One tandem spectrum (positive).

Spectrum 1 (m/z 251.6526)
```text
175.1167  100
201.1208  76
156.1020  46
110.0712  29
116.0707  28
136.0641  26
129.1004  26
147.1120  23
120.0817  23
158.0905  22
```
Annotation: Formula: undetermined. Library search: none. RT = 2.4 min

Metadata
Organism: Mus musculus
Mass spectrometer: maXis 4G
Study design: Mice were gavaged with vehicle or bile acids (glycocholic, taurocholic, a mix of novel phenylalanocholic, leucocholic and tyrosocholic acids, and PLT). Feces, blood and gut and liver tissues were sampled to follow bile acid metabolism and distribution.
Extract: methanol-water (7:3)
Treatment: glycocholic acid gavage
Material: ileum
Dataset: Bile acids gavage experiment
